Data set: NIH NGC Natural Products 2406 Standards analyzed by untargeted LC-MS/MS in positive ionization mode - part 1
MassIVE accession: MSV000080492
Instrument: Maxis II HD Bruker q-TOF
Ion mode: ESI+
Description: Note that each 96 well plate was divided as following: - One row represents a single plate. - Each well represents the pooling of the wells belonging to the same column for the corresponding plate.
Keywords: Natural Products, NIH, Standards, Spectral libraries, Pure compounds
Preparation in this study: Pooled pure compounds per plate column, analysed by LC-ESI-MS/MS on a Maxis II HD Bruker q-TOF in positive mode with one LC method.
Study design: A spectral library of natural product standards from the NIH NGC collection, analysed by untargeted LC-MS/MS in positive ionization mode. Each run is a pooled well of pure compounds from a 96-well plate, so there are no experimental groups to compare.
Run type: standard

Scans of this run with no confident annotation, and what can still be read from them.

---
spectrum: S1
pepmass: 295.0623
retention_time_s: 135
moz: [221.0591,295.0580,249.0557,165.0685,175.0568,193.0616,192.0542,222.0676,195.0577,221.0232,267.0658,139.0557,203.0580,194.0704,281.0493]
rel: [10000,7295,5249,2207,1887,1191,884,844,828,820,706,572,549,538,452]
annotation: ["C15H9O2+ (C2H2O3 lost)","precursor","C16H9O3+ (CH2O2 lost)","C13H9+",null,null,null,null,null,null,"C16H11O4+ (CO lost)","C11H7+",null,null,null]
Interpretation: Tentatively O=C(O)c1cc(-c2ccc(O)c(O)c2)c2cc(O)c(O)cc2c1 or a related isomer (C17H12O6, [M+H-H2O]+).
Chance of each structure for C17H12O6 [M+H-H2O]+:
- O=C(O)c1cc(-c2ccc(O)c(O)c2)c2cc(O)c(O)cc2c1 0.49
- O=CC1Cc2c(c3cc(O)c(O)cc3c3cc(O)c(O)cc23)O1 0.07
- O=Cc1cc(-c2ccc(O)c(O)c2)c2cc(O)c(O)cc2c1O 0.06
- not listed 0.38

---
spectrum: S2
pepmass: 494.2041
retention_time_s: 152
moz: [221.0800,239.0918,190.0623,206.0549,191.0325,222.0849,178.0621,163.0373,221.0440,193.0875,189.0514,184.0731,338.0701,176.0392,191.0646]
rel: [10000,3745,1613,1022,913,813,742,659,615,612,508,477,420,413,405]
annotation: ["C12H13O4+","C12H15O5+",null,null,"C10H7O4+",null,null,"C9H7O3+","C11H9O5+","C11H13O3+",null,null,null,null,null]
Interpretation: Tentatively 3,4,5-Trimethoxycinnamic acid, COc1cc(C=CC(=O)O)cc(OC)c1OC or a related isomer (C12H14O5, [2M+NH4]+). This ion alone may not settle the call.

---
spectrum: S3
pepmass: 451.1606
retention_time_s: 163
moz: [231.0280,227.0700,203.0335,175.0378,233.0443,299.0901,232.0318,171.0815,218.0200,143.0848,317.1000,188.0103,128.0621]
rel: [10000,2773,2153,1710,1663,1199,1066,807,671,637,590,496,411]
annotation: [null,"C14H11O3+",null,"C10H7O3+",null,null,null,"C12H11O+",null,"C11H11+",null,null,null]
Interpretation: [M+H]+ of C23H22N4O6; best candidate, uncertain: CC1(C)C(=O)N2c3ccccc3C(O)(CC(C(=O)O)n3cnc4ccccc4c3=O)C2N1O. Likely class: Diazanaphthalenes. A better scan would help confirm this.
Chance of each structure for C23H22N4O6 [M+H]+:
- CC1(C)C(=O)N2c3ccccc3C(O)(CC(C(=O)O)n3cnc4ccccc4c3=O)C2N1O 0.69
- not listed 0.31
